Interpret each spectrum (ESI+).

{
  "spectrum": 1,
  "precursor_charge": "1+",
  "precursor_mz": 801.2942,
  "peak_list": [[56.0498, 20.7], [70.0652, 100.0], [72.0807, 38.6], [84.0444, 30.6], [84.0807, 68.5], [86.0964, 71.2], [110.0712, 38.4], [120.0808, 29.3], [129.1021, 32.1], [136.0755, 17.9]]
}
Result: Fragments with one fitting formula: 136.0755 C8H10NO+, 129.1021 C6H13N2O+, 120.0808 C8H10N+, 110.0712 C5H8N3+, 86.0964 C5H12N+, 84.0807 C5H10N+, 84.0444 C4H6NO+, 72.0807 C4H10N+, 70.0652 C4H8N+, 56.0498 C3H6N+. Formula: undetermined. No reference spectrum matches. RT = 360 s

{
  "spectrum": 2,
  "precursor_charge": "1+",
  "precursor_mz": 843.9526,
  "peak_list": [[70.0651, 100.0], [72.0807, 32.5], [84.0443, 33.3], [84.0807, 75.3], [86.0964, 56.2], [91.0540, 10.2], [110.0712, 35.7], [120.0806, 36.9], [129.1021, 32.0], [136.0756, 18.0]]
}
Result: Fragments with one fitting formula: 136.0756 C8H10NO+, 129.1021 C6H13N2O+, 120.0806 C8H10N+, 110.0712 C5H8N3+, 91.0540 C7H7+, 86.0964 C5H12N+, 84.0807 C5H10N+, 84.0443 C4H6NO+, 72.0807 C4H10N+, 70.0651 C4H8N+. Formula: undetermined. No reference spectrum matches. RT = 363 s

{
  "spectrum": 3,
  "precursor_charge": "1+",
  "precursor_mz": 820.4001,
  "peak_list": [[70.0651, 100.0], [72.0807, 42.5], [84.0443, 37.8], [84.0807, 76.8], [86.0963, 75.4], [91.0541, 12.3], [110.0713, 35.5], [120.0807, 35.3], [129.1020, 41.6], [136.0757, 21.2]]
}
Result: Fragments with one fitting formula: 136.0757 C8H10NO+, 129.1020 C6H13N2O+, 120.0807 C8H10N+, 110.0713 C5H8N3+, 91.0541 C7H7+, 86.0963 C5H12N+, 84.0807 C5H10N+, 84.0443 C4H6NO+, 72.0807 C4H10N+, 70.0651 C4H8N+. Formula: undetermined. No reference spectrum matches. RT = 359 s

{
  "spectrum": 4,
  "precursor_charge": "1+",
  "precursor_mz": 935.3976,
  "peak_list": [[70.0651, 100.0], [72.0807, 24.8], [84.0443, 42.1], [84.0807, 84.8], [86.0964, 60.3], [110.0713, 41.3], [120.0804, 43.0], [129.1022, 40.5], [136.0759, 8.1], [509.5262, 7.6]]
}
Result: Fragments with one fitting formula: 136.0759 C8H10NO+, 129.1022 C6H13N2O+, 120.0804 C8H10N+, 110.0713 C5H8N3+, 86.0964 C5H12N+, 84.0807 C5H10N+, 84.0443 C4H6NO+, 72.0807 C4H10N+, 70.0651 C4H8N+. Formula: undetermined. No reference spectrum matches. RT = 367 s

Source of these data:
Organism: Mus musculus
MS platform: Q Exactive
Run details: material: stomach tissue; health: Chagas disease (infected); stomach position: left; method: C8 reverse phase, positive ESI, Q Exactive Plus, ddMS2; time: 12 days
Project: Mice GIMap Stomach Positive
